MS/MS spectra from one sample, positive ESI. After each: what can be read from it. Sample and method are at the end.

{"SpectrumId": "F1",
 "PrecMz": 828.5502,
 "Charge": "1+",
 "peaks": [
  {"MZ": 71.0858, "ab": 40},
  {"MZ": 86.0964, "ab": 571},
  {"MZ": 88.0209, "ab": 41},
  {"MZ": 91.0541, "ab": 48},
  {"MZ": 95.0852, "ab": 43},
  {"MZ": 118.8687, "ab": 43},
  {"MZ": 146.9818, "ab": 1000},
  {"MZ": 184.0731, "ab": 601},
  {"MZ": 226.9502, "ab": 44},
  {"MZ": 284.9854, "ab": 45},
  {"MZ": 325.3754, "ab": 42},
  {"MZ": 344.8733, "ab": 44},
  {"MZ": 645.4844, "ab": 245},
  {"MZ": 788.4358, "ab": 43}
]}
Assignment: Likely the lipid PC 38:6 (C46H80NO8P, [M+Na]+). Confidence 0.88. Retention 6.7 min.
Peaks:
86.0964 = C5H12N+
91.0541 = C7H7+
95.0852 = C7H11+
146.9818 = C2H5NaO4P+

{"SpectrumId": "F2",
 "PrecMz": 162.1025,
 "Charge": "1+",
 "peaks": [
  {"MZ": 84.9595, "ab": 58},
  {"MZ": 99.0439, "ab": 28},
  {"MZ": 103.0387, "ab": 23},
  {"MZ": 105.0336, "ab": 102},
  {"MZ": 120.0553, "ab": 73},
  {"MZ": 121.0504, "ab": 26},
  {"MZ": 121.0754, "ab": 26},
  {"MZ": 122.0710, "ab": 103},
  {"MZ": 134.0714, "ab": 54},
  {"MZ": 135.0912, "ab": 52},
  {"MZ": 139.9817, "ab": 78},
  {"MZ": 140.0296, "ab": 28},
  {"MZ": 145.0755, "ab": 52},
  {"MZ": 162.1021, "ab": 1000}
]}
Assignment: The ion is C9H12N3+. This scan alone may not settle the call. Retention 6.7 min.

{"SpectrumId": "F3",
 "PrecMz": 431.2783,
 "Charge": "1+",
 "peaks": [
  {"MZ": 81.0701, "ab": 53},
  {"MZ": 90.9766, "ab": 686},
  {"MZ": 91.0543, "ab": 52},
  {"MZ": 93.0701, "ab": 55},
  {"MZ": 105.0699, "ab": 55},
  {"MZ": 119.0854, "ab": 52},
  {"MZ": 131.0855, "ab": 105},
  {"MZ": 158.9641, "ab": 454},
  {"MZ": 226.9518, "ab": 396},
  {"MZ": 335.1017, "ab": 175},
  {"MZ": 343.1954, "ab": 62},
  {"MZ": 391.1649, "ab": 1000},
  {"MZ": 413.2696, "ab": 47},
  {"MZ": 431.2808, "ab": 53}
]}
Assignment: The ion is C26H39O5+. This scan alone may not settle the call. Much of the strong signal is not assigned to this ion. Retention 6.7 min.

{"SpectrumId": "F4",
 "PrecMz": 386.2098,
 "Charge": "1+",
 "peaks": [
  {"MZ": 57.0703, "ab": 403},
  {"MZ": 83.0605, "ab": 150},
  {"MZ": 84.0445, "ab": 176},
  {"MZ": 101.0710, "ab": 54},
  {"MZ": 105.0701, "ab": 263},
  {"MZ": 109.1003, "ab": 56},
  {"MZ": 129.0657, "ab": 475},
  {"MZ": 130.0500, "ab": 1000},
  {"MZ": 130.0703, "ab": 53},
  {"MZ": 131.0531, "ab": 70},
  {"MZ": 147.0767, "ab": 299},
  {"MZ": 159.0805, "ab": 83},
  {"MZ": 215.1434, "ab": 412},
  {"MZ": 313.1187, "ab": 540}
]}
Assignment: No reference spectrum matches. No confident formula. Small ions: 147.0767 C5H11N2O3+, 130.0500 C5H8NO3+, 129.0657 C5H9N2O2+, 105.0701 C8H9+, 101.0710 C4H9N2O+, 84.0445 C4H6NO+, 83.0605 C4H7N2+, 57.0703 C4H9+. Commonly read as 84.0445 (glutamate or glutamine fragment), though other structures fit. Retention 6.7 min.

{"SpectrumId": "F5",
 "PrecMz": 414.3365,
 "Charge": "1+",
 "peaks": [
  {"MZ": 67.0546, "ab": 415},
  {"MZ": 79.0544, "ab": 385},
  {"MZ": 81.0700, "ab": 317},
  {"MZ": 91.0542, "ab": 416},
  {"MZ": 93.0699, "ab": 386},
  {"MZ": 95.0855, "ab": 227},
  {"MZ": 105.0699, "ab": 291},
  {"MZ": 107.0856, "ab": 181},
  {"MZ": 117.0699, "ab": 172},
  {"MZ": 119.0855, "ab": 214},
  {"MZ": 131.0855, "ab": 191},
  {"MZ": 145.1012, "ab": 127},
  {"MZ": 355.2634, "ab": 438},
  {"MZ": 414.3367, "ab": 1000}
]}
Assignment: Likely the lipid FA 22:6 ester of choline (C27H44NO2, [M]+). Confidence 0.75. Retention 6.7 min.
Peaks:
67.0546 = C5H7+
79.0544 = C6H7+
81.0700 = C6H9+
91.0542 = C7H7+
93.0699 = C7H9+
95.0855 = C7H11+
105.0699 = C8H9+
107.0856 = C8H11+
117.0699 = C9H9+
119.0855 = C9H11+
131.0855 = C10H11+
145.1012 = C11H13+
355.2634 = C24H35O2+ (loss of C3H9N)
414.3367 = C27H44NO2+ (precursor)

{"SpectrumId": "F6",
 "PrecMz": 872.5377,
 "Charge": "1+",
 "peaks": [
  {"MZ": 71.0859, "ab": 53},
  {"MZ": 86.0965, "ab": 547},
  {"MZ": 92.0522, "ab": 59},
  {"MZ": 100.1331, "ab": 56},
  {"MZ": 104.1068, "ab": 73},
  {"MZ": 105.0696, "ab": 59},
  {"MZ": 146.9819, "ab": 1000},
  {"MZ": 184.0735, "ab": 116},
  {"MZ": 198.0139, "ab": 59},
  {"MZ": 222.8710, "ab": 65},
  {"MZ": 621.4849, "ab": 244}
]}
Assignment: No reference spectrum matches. No confident formula. Small ions: 105.0696 C8H9+, 104.1068 C5H14NO+, 86.0965 C5H12N+, 71.0859 C5H11+. Retention 6.7 min.

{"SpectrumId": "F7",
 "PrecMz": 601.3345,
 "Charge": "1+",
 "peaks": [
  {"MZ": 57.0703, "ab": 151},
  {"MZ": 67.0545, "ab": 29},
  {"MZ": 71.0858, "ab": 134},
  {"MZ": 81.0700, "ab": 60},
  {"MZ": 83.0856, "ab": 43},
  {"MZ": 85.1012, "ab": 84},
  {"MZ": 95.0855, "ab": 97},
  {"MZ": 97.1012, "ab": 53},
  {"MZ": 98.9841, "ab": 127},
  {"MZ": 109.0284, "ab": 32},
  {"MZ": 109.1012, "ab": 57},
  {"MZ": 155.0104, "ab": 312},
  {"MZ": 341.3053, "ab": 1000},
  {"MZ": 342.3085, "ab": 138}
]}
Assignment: Likely the lipid LPI 18:0 (C27H53O12P, [M+H]+). Confidence 0.73. Retention 6.7 min.
Peaks:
57.0703 = C4H9+
71.0858 = C5H11+
81.0700 = C6H9+
83.0856 = C6H11+
85.1012 = C6H13+
95.0855 = C7H11+
97.1012 = C7H13+
98.9841 = H4O4P+
109.1012 = C8H13+
155.0104 = C3H8O5P+
341.3053 = C21H41O3+

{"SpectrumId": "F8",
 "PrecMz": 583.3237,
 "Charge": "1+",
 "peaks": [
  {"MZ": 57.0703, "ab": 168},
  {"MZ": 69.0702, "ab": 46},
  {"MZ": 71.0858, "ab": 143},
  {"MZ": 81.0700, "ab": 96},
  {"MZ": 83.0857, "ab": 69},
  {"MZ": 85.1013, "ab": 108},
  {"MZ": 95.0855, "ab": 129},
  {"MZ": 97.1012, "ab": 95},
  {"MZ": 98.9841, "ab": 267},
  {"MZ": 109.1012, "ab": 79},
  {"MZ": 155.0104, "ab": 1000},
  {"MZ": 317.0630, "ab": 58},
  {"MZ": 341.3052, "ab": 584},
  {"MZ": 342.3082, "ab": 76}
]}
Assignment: Likely the lipid LPI 18:0 (C27H53O12P, [M+H-H2O]+). Confidence 0.81. Retention 6.7 min.
Peaks:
57.0703 = C4H9+
69.0702 = C5H9+
71.0858 = C5H11+
81.0700 = C6H9+
83.0857 = C6H11+
85.1013 = C6H13+
95.0855 = C7H11+
97.1012 = C7H13+
98.9841 = H4O4P+
109.1012 = C8H13+
155.0104 = C3H8O5P+
317.0630 = C9H18O10P+
341.3052 = C21H41O3+

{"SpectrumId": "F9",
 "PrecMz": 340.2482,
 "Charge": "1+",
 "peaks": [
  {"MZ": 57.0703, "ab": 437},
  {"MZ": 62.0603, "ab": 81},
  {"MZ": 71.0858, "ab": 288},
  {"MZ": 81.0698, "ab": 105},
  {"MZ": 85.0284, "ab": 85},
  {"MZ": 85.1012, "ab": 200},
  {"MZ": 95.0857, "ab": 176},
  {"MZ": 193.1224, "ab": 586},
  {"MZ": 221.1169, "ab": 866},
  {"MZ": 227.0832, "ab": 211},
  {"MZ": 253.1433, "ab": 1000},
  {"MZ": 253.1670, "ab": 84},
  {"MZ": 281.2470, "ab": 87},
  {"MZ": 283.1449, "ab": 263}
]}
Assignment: Likely formula C19H30O4 ([M+NH4]+, ion C19H34NO4+). Confidence 0.85. Retention 6.7 min.
Peaks:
57.0703 = C4H9+
71.0858 = C5H11+
81.0698 = C6H9+
85.0284 = C4H5O2+
85.1012 = C6H13+
95.0857 = C7H11+
193.1224 = C12H17O2+
253.1433 = C14H21O4+ (loss of C5H13N)
281.2470 = C18H33O2+ (loss of CHNO2)

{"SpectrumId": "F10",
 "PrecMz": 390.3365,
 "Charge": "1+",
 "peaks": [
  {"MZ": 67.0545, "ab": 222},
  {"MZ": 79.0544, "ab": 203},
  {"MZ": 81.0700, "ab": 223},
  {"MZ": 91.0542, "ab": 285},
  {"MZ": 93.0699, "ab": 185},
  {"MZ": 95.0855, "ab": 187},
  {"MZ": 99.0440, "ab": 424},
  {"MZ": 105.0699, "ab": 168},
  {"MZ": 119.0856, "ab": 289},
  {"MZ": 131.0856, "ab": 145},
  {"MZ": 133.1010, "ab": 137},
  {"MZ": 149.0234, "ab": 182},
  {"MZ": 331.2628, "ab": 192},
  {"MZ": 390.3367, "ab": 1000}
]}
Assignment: Likely the lipid FA 20:4 ester of choline (C25H44NO2, [M]+). Confidence 0.72. Retention 6.7 min.
Peaks:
67.0545 = C5H7+
79.0544 = C6H7+
81.0700 = C6H9+
91.0542 = C7H7+
93.0699 = C7H9+
95.0855 = C7H11+
99.0440 = C5H7O2+
105.0699 = C8H9+
119.0856 = C9H11+
131.0856 = C10H11+
133.1010 = C10H13+
331.2628 = C22H35O2+ (loss of C3H9N)
390.3367 = C25H44NO2+ (precursor)

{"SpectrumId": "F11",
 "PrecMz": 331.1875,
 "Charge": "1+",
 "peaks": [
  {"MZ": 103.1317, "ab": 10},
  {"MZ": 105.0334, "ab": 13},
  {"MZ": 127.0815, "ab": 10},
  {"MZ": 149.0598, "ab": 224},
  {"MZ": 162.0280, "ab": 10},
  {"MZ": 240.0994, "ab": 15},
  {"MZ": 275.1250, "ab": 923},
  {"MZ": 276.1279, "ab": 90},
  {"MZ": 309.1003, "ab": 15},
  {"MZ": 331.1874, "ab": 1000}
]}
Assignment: Best ion formula, uncertain: C18H28NaO4+. This scan alone may not settle the call. Confidence 0.86. Retention 6.7 min.
Peaks:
149.0598 = C9H9O2+
275.1250 = C14H20NaO4+ (loss of C4H8)
331.1874 = C18H28NaO4+ (precursor)

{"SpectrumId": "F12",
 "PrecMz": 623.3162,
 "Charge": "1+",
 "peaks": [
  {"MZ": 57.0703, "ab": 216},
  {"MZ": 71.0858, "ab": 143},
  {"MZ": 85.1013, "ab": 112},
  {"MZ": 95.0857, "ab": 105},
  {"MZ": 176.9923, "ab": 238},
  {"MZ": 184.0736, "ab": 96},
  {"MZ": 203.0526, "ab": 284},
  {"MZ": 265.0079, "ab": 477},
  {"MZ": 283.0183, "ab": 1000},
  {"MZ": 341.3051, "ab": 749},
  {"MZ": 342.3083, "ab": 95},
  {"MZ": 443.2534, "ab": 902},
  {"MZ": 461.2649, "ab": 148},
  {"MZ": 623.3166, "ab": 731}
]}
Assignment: Likely the lipid LPI 18:0 (C27H53O12P, [M+Na]+). Confidence 0.72. Retention 6.8 min.
Peaks:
57.0703 = C4H9+
71.0858 = C5H11+
85.1013 = C6H13+
95.0857 = C7H11+
176.9923 = C3H7NaO5P+
203.0526 = C6H12NaO6+
265.0079 = C6H11NaO8P+
283.0183 = C6H13NaO9P+
341.3051 = C21H41O3+
443.2534 = C21H41NaO6P+
461.2649 = C21H43NaO7P+
623.3166 = C27H53NaO12P+ (precursor)

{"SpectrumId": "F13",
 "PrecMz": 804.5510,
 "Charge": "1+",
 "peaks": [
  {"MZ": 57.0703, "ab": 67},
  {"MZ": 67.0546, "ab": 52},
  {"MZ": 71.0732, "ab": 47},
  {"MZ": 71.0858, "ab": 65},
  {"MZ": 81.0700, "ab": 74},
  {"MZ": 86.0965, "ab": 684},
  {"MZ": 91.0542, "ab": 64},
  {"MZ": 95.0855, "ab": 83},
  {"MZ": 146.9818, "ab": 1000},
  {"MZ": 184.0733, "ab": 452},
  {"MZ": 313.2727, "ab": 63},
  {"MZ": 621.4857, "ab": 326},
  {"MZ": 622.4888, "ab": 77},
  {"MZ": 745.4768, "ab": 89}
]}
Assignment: Likely formula C44H80NO8P ([M+Na]+, ion C44H80NNaO8P+). Class: Glycerophospholipids. Confidence 0.75. Retention 6.8 min.
Peaks:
57.0703 = C4H9+
67.0546 = C5H7+
71.0858 = C5H11+
81.0700 = C6H9+
86.0965 = C5H12N+
91.0542 = C7H7+
95.0855 = C7H11+
146.9818 = C2H5NaO4P+
313.2727 = C19H37O3+
745.4768 = C41H71NaO8P+ (loss of C3H9N)

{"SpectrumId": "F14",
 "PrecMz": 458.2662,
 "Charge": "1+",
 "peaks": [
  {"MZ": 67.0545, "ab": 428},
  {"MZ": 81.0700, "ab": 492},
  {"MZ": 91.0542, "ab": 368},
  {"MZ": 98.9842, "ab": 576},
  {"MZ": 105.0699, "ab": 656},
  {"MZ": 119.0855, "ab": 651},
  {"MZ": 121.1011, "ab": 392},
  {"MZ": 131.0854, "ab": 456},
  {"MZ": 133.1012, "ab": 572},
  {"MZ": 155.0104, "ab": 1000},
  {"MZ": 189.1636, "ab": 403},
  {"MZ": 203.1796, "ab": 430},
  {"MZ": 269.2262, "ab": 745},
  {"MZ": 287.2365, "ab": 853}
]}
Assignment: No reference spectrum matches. Candidate ion formulas, none certain: C23H41NO6P+ (100% of fragment height). The first would be C23H40NO6P as [M+H]+. If C23H41NO6P+: peaks explained: 287.2365 C20H31O+, 269.2262 C20H29+, 203.1796 C15H23+, 189.1636 C14H21+, 155.0104 C3H8O5P+, 133.1012 C10H13+, 131.0854 C10H11+, 121.1011 C9H13+, 119.0855 C9H11+, 105.0699 C8H9+, 98.9842 H4O4P+, 91.0542 C7H7+, 81.0700 C6H9+, 67.0545 C5H7+. Retention 6.8 min.

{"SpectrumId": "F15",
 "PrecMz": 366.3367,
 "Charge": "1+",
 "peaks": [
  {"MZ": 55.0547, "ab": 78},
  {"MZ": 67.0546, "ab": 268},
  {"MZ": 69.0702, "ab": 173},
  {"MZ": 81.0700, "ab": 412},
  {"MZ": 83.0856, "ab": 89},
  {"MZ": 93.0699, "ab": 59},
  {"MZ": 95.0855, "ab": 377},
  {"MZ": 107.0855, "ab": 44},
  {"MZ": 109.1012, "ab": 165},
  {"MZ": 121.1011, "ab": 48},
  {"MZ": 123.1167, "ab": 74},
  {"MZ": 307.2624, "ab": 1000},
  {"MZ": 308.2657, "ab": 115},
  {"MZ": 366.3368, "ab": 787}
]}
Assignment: A weak lead: FA 18:2 ester of choline, C23H44NO2, [M]+. Confidence 0.65. Retention 6.8 min.
Peaks:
55.0547 = C4H7+
67.0546 = C5H7+
69.0702 = C5H9+
81.0700 = C6H9+
83.0856 = C6H11+
93.0699 = C7H9+
95.0855 = C7H11+
107.0855 = C8H11+
109.1012 = C8H13+
121.1011 = C9H13+
123.1167 = C9H15+
307.2624 = C20H35O2+ (loss of C3H9N)
366.3368 = C23H44NO2+ (precursor)

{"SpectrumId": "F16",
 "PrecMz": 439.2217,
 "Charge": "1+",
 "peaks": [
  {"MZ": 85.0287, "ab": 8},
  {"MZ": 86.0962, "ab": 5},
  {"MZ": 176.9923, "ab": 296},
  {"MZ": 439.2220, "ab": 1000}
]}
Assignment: Best ion formula, uncertain: C21H37NaO6P+. Confidence 0.57. Retention 6.8 min.
Peaks:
176.9923 = C3H7NaO5P+
439.2220 = C21H37NaO6P+ (precursor)

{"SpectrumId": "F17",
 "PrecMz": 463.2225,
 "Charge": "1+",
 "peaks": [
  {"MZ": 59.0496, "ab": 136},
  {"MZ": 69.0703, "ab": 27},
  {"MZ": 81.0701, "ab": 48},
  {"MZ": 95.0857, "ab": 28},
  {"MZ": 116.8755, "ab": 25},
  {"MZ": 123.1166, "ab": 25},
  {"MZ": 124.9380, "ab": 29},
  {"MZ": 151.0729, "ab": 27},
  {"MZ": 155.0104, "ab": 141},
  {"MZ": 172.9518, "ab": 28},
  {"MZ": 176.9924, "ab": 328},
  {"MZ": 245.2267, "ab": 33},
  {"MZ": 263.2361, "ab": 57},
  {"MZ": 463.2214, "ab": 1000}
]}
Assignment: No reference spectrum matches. No confident formula. Small ions: 123.1166 C9H15+, 95.0857 C7H11+, 81.0701 C6H9+, 69.0703 C5H9+, 59.0496 C3H7O+. Retention 6.8 min.

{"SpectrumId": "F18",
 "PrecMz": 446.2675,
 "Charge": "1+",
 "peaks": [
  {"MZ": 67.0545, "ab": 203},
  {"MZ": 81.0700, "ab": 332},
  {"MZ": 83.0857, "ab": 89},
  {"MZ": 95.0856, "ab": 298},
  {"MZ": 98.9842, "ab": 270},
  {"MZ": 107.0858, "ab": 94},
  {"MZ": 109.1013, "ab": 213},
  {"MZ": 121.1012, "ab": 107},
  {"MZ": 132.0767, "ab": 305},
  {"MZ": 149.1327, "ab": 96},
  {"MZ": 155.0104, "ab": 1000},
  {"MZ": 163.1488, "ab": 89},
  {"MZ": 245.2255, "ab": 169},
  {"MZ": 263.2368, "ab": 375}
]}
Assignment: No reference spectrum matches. No confident formula. Small ions: 149.1327 C11H17+, 121.1012 C9H13+, 109.1013 C8H13+, 107.0858 C8H11+, 95.0856 C7H11+, 83.0857 C6H11+, 81.0700 C6H9+, 67.0545 C5H7+. Retention 6.8 min.

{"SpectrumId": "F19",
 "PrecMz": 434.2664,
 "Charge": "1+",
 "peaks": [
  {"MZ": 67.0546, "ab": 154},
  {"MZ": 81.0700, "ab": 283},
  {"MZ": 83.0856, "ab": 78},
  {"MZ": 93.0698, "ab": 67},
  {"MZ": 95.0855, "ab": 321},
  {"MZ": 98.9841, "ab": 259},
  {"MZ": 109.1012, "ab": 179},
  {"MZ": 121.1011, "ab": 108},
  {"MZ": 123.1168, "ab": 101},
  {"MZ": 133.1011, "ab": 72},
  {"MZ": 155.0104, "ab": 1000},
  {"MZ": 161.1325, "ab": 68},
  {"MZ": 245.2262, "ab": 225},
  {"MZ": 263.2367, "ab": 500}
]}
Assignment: Best ion formula, uncertain: C21H41NO6P+. Confidence 0.53. Retention 6.8 min.
Peaks:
67.0546 = C5H7+
81.0700 = C6H9+
83.0856 = C6H11+
93.0698 = C7H9+
95.0855 = C7H11+
98.9841 = H4O4P+
109.1012 = C8H13+
121.1011 = C9H13+
123.1168 = C9H15+
133.1011 = C10H13+
155.0104 = C3H8O5P+
161.1325 = C12H17+
245.2262 = C18H29+
263.2367 = C18H31O+
Structure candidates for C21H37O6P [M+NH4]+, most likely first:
CPA(18:2(9Z,12Z)/0:0), CCCCCC=CCC=CCCCCCCCC(=O)OCC1COP(=O)(O)O1: 0.44
something else: 0.56

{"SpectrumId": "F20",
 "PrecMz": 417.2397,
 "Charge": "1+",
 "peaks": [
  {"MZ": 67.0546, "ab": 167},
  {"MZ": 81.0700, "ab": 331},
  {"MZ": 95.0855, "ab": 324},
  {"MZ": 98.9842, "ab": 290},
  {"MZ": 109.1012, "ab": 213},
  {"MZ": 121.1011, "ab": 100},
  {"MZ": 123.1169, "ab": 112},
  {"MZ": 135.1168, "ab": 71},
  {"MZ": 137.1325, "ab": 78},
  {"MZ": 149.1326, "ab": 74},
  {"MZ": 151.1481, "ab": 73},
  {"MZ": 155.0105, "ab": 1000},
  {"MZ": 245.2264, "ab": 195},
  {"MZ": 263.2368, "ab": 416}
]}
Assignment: Best ion formula, uncertain: C21H38O6P+. Confidence 0.64. Retention 6.8 min.
Peaks:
67.0546 = C5H7+
81.0700 = C6H9+
95.0855 = C7H11+
98.9842 = H4O4P+
109.1012 = C8H13+
121.1011 = C9H13+
123.1169 = C9H15+
135.1168 = C10H15+
137.1325 = C10H17+
149.1326 = C11H17+
151.1481 = C11H19+
155.0105 = C3H8O5P+
245.2264 = C18H29+
263.2368 = C18H31O+
Structure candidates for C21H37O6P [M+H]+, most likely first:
CPA(18:2(9Z,12Z)/0:0), CCCCCC=CCC=CCCCCCCCC(=O)OCC1COP(=O)(O)O1: 0.43
something else: 0.57

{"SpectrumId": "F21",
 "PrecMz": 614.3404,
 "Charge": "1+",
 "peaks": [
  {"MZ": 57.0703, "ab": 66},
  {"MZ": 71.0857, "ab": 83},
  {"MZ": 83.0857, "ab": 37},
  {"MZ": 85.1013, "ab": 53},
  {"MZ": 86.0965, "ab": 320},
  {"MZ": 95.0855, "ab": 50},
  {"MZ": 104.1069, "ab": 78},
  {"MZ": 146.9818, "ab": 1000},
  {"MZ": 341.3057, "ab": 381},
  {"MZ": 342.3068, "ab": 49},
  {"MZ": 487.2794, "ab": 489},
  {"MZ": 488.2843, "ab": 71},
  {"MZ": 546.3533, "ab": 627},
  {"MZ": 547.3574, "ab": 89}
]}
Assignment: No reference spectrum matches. No confident formula. Small ions: 104.1069 C5H14NO+, 86.0965 C5H12N+, 85.1013 C6H13+, 71.0857 C5H11+, 57.0703 C4H9+. Commonly read as 86.0965 (leucine or isoleucine immonium), though other structures fit. Retention 6.8 min.

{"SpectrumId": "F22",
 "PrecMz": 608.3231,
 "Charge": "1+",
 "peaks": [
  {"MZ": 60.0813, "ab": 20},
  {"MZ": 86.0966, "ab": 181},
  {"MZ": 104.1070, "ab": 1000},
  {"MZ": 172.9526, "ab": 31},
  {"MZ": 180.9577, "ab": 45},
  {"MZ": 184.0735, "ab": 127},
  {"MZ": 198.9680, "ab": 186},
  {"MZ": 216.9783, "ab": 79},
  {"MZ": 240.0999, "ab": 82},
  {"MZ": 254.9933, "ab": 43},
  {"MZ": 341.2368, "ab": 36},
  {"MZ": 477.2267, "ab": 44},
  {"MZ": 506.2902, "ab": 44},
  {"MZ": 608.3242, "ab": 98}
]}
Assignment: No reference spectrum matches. No confident formula. Small ions: 104.1070 C5H14NO+, 86.0966 C5H12N+. Commonly read as 104.1070 (choline), though other structures fit. Retention 6.8 min.

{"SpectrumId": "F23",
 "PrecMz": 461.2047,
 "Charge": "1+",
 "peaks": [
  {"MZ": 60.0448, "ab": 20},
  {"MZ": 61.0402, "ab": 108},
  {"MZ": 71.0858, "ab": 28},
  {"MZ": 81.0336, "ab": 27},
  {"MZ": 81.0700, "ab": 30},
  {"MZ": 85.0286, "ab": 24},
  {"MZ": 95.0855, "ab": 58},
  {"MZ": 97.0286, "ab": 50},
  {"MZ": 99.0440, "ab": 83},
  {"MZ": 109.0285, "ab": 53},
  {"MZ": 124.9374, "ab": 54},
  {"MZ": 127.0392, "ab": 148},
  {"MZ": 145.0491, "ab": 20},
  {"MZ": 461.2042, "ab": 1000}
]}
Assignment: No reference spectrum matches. Candidate ion formulas, none certain: C20H34N2O8P+ (90% of fragment height). Small ions: 127.0392 C6H7O3+, 109.0285 C6H5O2+, 99.0440 C5H7O2+, 97.0286 C5H5O2+, 95.0855 C7H11+, 85.0286 C4H5O2+, 81.0700 C6H9+, 81.0336 C5H5O+, 71.0858 C5H11+, 60.0448 C2H6NO+. Retention 6.8 min.

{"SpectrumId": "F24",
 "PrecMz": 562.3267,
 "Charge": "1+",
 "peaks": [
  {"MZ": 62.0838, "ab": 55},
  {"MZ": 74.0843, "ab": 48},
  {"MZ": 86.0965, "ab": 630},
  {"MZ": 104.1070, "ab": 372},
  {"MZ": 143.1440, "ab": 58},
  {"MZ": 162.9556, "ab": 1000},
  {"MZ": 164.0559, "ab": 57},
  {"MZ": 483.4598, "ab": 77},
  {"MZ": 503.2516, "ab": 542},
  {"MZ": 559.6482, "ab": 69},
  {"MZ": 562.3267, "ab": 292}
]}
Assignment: Likely the lipid LPC 18:0 (C26H54NO7P, [M+K]+). Confidence 0.77. Retention 6.8 min.
Peaks:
86.0965 = C5H12N+
104.1070 = C5H14NO+
143.1440 = C9H19O+
162.9556 = C2H5KO4P+
503.2516 = C23H45KO7P+ (loss of C3H9N)
562.3267 = C26H54KNO7P+ (precursor)

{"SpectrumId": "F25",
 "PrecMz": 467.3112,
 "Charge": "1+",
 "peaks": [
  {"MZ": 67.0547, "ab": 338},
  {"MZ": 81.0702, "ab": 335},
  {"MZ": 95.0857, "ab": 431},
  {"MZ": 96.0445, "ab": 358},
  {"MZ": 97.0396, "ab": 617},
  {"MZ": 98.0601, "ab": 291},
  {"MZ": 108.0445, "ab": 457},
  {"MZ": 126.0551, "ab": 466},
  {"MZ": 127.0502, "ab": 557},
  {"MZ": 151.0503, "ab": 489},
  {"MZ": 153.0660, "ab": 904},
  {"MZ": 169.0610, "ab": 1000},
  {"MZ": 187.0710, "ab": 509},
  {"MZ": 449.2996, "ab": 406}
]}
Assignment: Best ion formula, uncertain: C25H43N2O6+. Confidence 0.82. Retention 6.8 min.
Peaks:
67.0547 = C5H7+
81.0702 = C6H9+
95.0857 = C7H11+
96.0445 = C5H6NO+
97.0396 = C4H5N2O+
98.0601 = C5H8NO+
108.0445 = C6H6NO+
126.0551 = C6H8NO2+
127.0502 = C5H7N2O2+
151.0503 = C7H7N2O2+
153.0660 = C7H9N2O2+
169.0610 = C7H9N2O3+
187.0710 = C7H11N2O4+
449.2996 = C25H41N2O5+ (loss of H2O)

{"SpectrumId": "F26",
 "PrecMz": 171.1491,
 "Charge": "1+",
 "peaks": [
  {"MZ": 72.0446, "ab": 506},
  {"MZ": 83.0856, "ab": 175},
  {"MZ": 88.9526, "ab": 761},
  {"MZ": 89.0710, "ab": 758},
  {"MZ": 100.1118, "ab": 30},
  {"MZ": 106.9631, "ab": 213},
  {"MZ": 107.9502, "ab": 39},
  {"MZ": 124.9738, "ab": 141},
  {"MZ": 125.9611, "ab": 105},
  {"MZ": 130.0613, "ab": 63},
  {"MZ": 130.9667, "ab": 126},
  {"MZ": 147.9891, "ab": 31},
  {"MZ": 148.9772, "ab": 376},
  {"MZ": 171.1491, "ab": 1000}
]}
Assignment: Likely formula C9H18N2O ([M+H]+, ion C9H19N2O+). Retention 6.8 min.

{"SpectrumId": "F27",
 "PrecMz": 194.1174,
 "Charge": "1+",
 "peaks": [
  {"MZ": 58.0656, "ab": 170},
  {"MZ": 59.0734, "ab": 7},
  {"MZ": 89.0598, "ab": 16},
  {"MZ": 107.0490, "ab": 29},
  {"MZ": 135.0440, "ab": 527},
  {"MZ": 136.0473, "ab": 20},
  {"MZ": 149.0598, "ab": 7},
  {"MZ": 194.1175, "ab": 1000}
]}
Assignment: [M]+ of C11H16NO2; best candidate, uncertain: (4-carboxyphenyl)methyl-trimethylazanium, C[N+](C)(C)Cc1ccc(C(=O)O)cc1. Confidence 0.58. Retention 6.8 min.
Peaks:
58.0656 = C3H8N+
107.0490 = C7H7O+ (loss of C4H9NO)
135.0440 = C8H7O2+ (loss of C3H9N)
194.1175 = C11H16NO2+ (precursor)
Structure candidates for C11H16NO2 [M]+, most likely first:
(4-carboxyphenyl)methyl-trimethylazanium, C[N+](C)(C)Cc1ccc(C(=O)O)cc1: 0.58
(3-carboxyphenyl)methyl-trimethylazanium, C[N+](C)(C)Cc1cccc(C(=O)O)c1: 0.06
something else: 0.36

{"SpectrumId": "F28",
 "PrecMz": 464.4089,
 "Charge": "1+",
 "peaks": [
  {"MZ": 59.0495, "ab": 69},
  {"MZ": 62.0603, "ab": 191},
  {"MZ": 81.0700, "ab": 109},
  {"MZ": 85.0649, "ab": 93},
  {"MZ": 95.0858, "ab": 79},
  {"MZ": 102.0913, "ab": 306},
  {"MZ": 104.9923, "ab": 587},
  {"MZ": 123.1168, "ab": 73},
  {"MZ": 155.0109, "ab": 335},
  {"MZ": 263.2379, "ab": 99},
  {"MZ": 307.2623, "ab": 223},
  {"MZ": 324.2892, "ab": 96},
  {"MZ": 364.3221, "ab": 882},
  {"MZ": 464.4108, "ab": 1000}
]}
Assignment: Likely formula C29H53NO3 ([M+H]+, ion C29H54NO3+). Class: Fatty Acyls. Confidence 0.78. Retention 6.8 min.
Peaks:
59.0495 = C3H7O+
62.0603 = C2H8NO+
81.0700 = C6H9+
85.0649 = C5H9O+
95.0858 = C7H11+
102.0913 = C5H12NO+
123.1168 = C9H15+
263.2379 = C18H31O+
307.2623 = C20H35O2+
324.2892 = C20H38NO2+
364.3221 = C23H42NO2+
464.4108 = C29H54NO3+ (precursor)
Structure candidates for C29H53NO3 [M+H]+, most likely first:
CCCCCC=CCC=CCCCCCCCC(=O)OCCN1C(C)(C)CC(O)CC1(C)C (in silico): 0.20
something else: 0.80

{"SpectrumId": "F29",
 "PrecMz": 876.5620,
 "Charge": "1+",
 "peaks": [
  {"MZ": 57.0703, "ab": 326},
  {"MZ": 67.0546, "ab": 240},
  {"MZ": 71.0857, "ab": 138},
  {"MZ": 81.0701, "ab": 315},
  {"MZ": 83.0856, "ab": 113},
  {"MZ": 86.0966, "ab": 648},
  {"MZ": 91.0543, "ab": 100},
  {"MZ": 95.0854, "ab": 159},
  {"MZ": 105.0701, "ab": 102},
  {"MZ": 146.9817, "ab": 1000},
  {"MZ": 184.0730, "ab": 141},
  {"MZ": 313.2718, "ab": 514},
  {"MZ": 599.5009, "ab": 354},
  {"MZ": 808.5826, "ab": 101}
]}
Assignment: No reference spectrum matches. No confident formula. Small ions: 105.0701 C8H9+, 95.0854 C7H11+, 91.0543 C7H7+, 86.0966 C5H12N+, 83.0856 C6H11+, 81.0701 C6H9+, 71.0857 C5H11+, 67.0546 C5H7+, 57.0703 C4H9+. Retention 6.8 min.
